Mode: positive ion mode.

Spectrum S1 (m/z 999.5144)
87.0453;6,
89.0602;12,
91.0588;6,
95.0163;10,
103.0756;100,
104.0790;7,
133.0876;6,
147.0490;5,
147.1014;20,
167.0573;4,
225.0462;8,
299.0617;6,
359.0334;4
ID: Fragments with one fitting formula: 89.0602 C4H9O2+, 87.0453 C4H7O2+. No confident formula. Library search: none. tR 601 s.

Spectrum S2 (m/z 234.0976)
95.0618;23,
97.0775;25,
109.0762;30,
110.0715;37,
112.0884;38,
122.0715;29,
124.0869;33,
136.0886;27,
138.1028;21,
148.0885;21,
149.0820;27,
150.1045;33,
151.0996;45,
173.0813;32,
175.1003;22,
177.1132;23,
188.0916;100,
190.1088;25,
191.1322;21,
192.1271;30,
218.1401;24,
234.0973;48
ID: Neutral losses: CO2 to 190.1088, CH2O2 to 188.0916. Fragments with one fitting formula: 97.0775 C5H9N2+, 95.0618 C5H7N2+. No confident formula. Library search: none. tR 589 s.

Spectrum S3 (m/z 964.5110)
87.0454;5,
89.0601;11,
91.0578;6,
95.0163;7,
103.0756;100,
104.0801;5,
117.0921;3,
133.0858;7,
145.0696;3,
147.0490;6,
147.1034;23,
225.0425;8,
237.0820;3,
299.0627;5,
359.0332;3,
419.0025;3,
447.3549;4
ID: Fragments with one fitting formula: 89.0601 C4H9O2+, 87.0454 C4H7O2+. No confident formula. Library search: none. tR 590 s.

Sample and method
MS platform: Q Exactive
Study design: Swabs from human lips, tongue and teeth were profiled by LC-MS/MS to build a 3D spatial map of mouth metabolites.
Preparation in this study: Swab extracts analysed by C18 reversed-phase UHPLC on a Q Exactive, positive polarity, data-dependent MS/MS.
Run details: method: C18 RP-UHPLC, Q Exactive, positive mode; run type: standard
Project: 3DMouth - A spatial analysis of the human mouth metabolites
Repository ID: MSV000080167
